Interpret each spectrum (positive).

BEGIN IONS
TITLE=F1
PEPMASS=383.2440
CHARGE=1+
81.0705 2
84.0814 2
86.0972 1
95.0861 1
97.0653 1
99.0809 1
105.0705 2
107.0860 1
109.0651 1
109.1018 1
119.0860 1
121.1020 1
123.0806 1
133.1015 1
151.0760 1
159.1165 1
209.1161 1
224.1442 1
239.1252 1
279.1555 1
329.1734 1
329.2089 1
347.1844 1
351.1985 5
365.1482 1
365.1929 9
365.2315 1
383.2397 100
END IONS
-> By mass alone: 159.1165 C12H15+, 151.0760 C9H11O2+, 133.1015 C10H13+, 123.0806 C8H11O+, 121.1020 C9H13+, 119.0860 C9H11+, 109.1018 C8H13+, 109.0651 C7H9O+, 107.0860 C8H11+, 105.0705 C8H9+, 99.0809 C6H11O+, 97.0653 C6H9O+, 95.0861 C7H11+, 86.0972 C5H12N+, 84.0814 C5H10N+, 81.0705 C6H9+. Formula: undetermined. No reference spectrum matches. RT = 5.7 min

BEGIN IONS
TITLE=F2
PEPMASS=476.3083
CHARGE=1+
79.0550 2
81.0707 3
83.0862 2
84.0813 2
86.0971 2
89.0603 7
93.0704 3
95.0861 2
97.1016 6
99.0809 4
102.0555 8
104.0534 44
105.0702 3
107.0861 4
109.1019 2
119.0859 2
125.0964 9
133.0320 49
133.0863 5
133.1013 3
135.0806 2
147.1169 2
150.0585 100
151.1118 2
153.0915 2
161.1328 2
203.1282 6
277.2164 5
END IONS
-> By mass alone: 133.0863 C6H13O3+, 125.0964 C8H13O+, 102.0555 C4H8NO2+, 97.1016 C7H13+, 89.0603 C4H9O2+. Formula: undetermined. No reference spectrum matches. RT = 5.8 min

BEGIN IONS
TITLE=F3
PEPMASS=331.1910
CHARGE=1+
75.0448 3
81.0705 3
95.0860 4 C7H11+
143.0855 2
155.0856 4 C12H11+
167.0856 2
169.1012 3
173.0962 7 C12H13O+
181.1012 2
185.0962 3
187.1118 7 C13H15O+
191.1068 3
197.0961 5 C14H13O+
199.1120 3
205.1219 2
207.1173 2
209.1326 14 C16H17+
211.1118 47 C15H15O+
211.1479 5 C16H19+
225.1275 5 C16H17O+
239.1432 2
249.1637 11 C19H21+ (loss of CH6O4)
254.1665 4
267.1743 100 C19H23O+ (loss of CH2O2 + H2O)
285.1848 41 C19H25O2+ (loss of CH2O2)
295.1686 2
313.1800 7 C20H25O3+ (loss of H2O)
331.1909 12 C20H27O4+ precursor
END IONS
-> Tentatively 15-Hydroxy-7-oxodehydroabietic acid, CC(C)(O)c1ccc2c(c1)C(=O)CC1C(C)(C(=O)O)CCCC21C or a related isomer (C20H26O4, [M+H]+). Class: Prenol lipids. RT = 5.7 min.
Chance of each structure for C20H26O4 [M+H]+: 15-Hydroxy-7-oxodehydroabietic acid, CC(C)(O)c1ccc2c(c1)C(=O)CC1C(C)(C(=O)O)CCCC21C: 0.25; C=C(CO)c1ccc2c(c1)C(O)CC1C(C)(C(=O)O)CCCC21C: 0.12; none of these: 0.63

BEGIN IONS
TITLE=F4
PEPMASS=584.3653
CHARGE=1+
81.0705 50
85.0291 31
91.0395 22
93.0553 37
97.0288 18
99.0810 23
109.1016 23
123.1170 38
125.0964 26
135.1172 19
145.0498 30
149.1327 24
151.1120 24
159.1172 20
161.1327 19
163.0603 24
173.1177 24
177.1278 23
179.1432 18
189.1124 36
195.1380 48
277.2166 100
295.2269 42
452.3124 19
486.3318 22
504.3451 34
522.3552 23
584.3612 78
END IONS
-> By mass alone: 173.1177 C9H17O3+, 161.1327 C12H17+, 159.1172 C12H15+, 151.1120 C10H15O+, 149.1327 C11H17+, 135.1172 C10H15+, 125.0964 C8H13O+, 123.1170 C9H15+, 109.1016 C8H13+, 99.0810 C6H11O+, 97.0288 C5H5O2+, 93.0553 C3H9O3+, 91.0395 C3H7O3+, 85.0291 C4H5O2+, 81.0705 C6H9+. Formula: undetermined. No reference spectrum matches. RT = 5.9 min

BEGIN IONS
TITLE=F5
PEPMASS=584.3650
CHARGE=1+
81.0705 35 C6H9+
85.0291 44 C4H5O2+
91.0395 26 C3H7O3+
93.0552 53 C3H9O3+
93.0705 21 C7H9+
97.0289 28 C5H5O2+
97.1016 17 C7H13+
99.0811 18 C6H11O+
109.1017 20 C8H13+
123.1172 28 C9H15+
125.0963 19 C8H13O+
127.0394 31 C6H7O3+
135.1171 16 C10H15+
145.0497 55 C6H9O4+
149.1327 23 C11H17+
151.1119 24 C10H15O+
159.1167 22 C12H15+
163.0601 47 C6H11O5+
173.1174 30 C9H17O3+
177.1275 27 C12H17O+
179.1435 22 C12H19O+
189.1122 31 C9H17O4+
195.1381 80 C12H19O2+
213.1484 37 C12H21O3+
277.2165 100 C18H29O2+
295.2271 39 C18H31O3+
339.1802 17
584.3702 39 C27H54NO12+ precursor
END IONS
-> Likely formula C27H50O12 ([M+NH4]+, ion C27H54NO12+). RT = 5.6 min

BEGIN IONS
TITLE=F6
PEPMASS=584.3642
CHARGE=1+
75.0450 19 C3H7O2+
81.0706 65 C6H9+
85.0291 69 C4H5O2+
91.0397 25 C3H7O3+
93.0553 58 C3H9O3+
93.0705 21 C7H9+
97.0290 30 C5H5O2+
97.1017 23 C7H13+
99.0811 20 C6H11O+
109.1016 22 C8H13+
123.1173 86 C9H15+
125.0963 26 C8H13O+
127.0393 32 C6H7O3+
141.1274 32 C9H17O+
145.0497 86 C6H9O4+
151.1121 25 C10H15O+
161.1327 18 C12H17+
163.0605 38 C6H11O5+
173.1179 34 C9H17O3+
177.1277 21 C12H17O+
179.1427 19 C12H19O+
189.1126 47 C9H17O4+
195.1381 42 C12H19O2+
215.1646 20 C12H23O3+
277.2163 100 C18H29O2+
285.1705 30 C15H25O5+
295.2276 48 C18H31O3+
584.3693 27 C27H54NO12+ precursor
END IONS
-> Likely formula C27H50O12 ([M+NH4]+, ion C27H54NO12+). RT = 5.8 min

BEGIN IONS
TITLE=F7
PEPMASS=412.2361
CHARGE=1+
79.0550 8 C6H7+
81.0705 38 C6H9+
83.0862 8 C6H11+
87.0447 49 C4H7O2+
93.0704 11 C7H9+
95.0861 44 C7H11+
97.1016 11 C7H13+
99.0810 22 C6H11O+
105.0703 8 C8H9+
107.0860 9 C8H11+
109.1016 17 C8H13+
123.1170 12 C9H15+
125.0964 12 C8H13O+
135.1169 9 C10H15+
137.1326 13 C10H17+
151.1119 18 C10H15O+
161.1326 18 C12H17+
163.1119 8 C11H15O+
173.1325 11 C13H17+
179.1431 18 C12H19O+
189.1122 18 C9H17O4+
259.2061 9
277.2163 63
279.2319 100
295.2268 20
359.1887 10 C18H31O5S+ (loss of 2 H2O + NH3)
371.1833 24
394.2239 7
END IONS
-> Best ion formula, uncertain: C18H38NO7S+. RT = 5.6 min

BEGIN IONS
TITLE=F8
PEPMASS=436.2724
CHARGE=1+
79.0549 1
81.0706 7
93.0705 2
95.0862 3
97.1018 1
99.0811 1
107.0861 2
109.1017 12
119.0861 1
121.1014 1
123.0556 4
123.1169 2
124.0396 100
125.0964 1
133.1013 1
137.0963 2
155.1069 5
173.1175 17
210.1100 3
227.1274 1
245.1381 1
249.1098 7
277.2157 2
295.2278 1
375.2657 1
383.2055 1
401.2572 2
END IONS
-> By mass alone: 173.1175 C9H17O3+, 155.1069 C9H15O2+, 124.0396 C6H6NO2+, 109.1017 C8H13+, 81.0706 C6H9+. Candidate ion formulas, none certain: C21H42NO6S+, score 0.27. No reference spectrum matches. RT = 6.0 min

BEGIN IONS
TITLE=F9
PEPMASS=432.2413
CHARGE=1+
97.1017 3
99.0810 3
102.0555 9 C4H8NO2+
109.1016 3
112.0219 3
118.0866 100 C5H12NO2+
120.0659 28 C4H10NO3+
125.0965 8 C8H13O+
139.1120 3
146.0814 10 C6H12NO3+
158.0272 17 C6H8NO2S+
160.0428 5 C6H10NO2S+
182.0996 6 C10H16NS+
204.1055 5 C9H18NO2S+
228.1053 41 C11H18NO2S+
246.1160 19 C11H20NO3S+
254.1208 4
270.1520 3
276.1267 3
292.2271 3
293.2111 8 C18H29O3+
300.1264 16 C14H22NO4S+
314.1422 7 C15H24NO4S+
316.1580 5 C15H26NO4S+
318.1373 3
396.2208 3
414.2314 14 C21H36NO5S+ (loss of H2O)
432.2393 26 C21H38NO6S+ precursor
END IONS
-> Best ion formula, uncertain: C21H38NO6S+. This scan alone may not settle the call. RT = 5.8 min

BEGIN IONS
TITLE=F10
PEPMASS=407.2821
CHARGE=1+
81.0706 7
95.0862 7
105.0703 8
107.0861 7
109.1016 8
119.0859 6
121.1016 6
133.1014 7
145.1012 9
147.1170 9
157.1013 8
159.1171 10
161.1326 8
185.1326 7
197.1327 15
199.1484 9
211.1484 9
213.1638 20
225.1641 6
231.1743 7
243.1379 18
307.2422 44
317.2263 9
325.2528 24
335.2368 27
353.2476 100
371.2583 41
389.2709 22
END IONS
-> Precursor loses H2O to 389.2709. By mass alone: 161.1326 C12H17+, 159.1171 C12H15+, 157.1013 C12H13+, 147.1170 C11H15+, 145.1012 C11H13+, 133.1014 C10H13+, 121.1016 C9H13+, 119.0859 C9H11+, 109.1016 C8H13+, 107.0861 C8H11+, 105.0703 C8H9+, 95.0862 C7H11+, 81.0706 C6H9+. Formula: undetermined. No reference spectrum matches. RT = 6.0 min

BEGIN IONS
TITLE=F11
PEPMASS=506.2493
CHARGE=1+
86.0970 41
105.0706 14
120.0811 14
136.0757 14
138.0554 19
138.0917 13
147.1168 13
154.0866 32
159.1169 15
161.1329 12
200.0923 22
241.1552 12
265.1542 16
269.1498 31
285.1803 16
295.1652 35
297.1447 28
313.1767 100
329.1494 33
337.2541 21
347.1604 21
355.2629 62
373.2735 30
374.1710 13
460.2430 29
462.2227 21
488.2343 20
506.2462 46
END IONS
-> Precursor loses CH2O2 to 460.2430. Candidate ion formulas, none certain: C25H36N3O8+, score 0.57. The first would be C25H35N3O8 as [M+H]+. If C25H36N3O8+: main product ions: 462.2227 C23H32N3O7+, 374.1710 C19H24N3O5+, 355.2629 C24H35O2+, 347.1604 C18H23N2O5+, 337.2541 C24H33O+, 329.1494 C18H21N2O4+, 313.1767 C15H25N2O5+, 297.1447 C14H21N2O5+, 295.1652 C15H23N2O4+, 285.1803 C14H25N2O4+, 269.1498 C13H21N2O4+, 265.1542 C14H21N2O3+, 241.1552 C12H21N2O3+, 200.0923 C9H14NO4+, 161.1329 C12H17+, 159.1169 C12H15+, 154.0866 C8H12NO2+, 147.1168 C11H15+, 138.0917 C8H12NO+, 138.0554 C7H8NO2+, 136.0757 C8H10NO+, 120.0811 C8H10N+, 105.0706 C8H9+, 86.0970 C5H12N+. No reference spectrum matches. RT = 5.8 min

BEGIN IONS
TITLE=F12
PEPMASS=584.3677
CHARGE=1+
81.0706 41 C6H9+
85.0291 49 C4H5O2+
86.0971 17
91.0396 31 C3H7O3+
93.0552 63 C3H9O3+
93.0705 21 C7H9+
97.0289 18 C5H5O2+
99.0809 18 C6H11O+
109.1016 18 C8H13+
123.1171 38 C9H15+
125.0962 20 C8H13O+
127.0394 38 C6H7O3+
135.1170 18 C10H15+
145.0497 78 C6H9O4+
149.1327 19 C11H17+
151.1117 26 C10H15O+
159.1168 18 C12H15+
163.0602 47 C6H11O5+
173.1176 36 C9H17O3+
177.1275 22 C12H17O+
179.1439 20 C12H19O+
189.1122 33 C9H17O4+
190.0980 16
195.1383 49 C12H19O2+
213.1482 24 C12H21O3+
277.2166 100 C18H29O2+
295.2277 47 C18H31O3+
584.3643 76 C27H54NO12+ precursor
END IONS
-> Likely formula C27H50O12 ([M+NH4]+, ion C27H54NO12+). RT = 5.6 min

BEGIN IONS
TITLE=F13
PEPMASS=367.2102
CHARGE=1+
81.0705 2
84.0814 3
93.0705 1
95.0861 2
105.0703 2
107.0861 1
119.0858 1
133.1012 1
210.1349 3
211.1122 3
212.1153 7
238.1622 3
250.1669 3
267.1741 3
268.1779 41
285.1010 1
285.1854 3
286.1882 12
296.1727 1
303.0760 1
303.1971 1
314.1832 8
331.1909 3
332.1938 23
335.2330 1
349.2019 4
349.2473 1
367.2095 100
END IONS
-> By mass alone: 95.0861 C7H11+, 84.0814 C5H10N+. Formula: undetermined. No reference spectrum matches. RT = 5.8 min

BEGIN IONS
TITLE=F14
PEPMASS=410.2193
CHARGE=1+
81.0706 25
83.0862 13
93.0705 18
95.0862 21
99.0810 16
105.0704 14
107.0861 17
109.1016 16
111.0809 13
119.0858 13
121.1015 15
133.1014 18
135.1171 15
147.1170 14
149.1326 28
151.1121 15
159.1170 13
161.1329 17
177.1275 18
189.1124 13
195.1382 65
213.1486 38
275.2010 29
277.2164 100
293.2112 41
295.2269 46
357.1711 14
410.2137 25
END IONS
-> By mass alone: 161.1329 C12H17+, 159.1170 C12H15+, 151.1121 C10H15O+, 149.1326 C11H17+, 147.1170 C11H15+, 135.1171 C10H15+, 133.1014 C10H13+, 121.1015 C9H13+, 119.0858 C9H11+, 111.0809 C7H11O+, 109.1016 C8H13+, 107.0861 C8H11+, 105.0704 C8H9+, 99.0810 C6H11O+, 95.0862 C7H11+, 93.0705 C7H9+, 83.0862 C6H11+, 81.0706 C6H9+. Candidate ion formulas, none certain: C21H32NO7+, score 0.14. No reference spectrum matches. RT = 5.9 min

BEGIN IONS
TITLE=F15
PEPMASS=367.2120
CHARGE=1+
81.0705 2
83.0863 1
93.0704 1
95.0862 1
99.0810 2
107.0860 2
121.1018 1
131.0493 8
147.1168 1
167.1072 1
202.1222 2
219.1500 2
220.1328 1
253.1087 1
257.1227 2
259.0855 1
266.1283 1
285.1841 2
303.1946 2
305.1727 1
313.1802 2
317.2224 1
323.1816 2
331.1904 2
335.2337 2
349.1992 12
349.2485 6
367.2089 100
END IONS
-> Precursor loses 2 H2O to 331.1904, 3 H2O to 313.1802. By mass alone: 147.1168 C11H15+, 121.1018 C9H13+, 107.0860 C8H11+, 99.0810 C6H11O+, 95.0862 C7H11+, 93.0704 C7H9+, 83.0863 C6H11+, 81.0705 C6H9+. Formula: undetermined. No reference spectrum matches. RT = 5.9 min

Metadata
Sample origin: Mus musculus
Instrument: Q Exactive
Study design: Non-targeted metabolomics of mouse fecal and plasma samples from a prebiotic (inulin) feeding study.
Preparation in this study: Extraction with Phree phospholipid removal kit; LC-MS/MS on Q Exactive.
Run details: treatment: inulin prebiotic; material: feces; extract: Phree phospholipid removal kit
Dataset: Plasma and Fecal Samples
Keywords: metabolomics, plasma
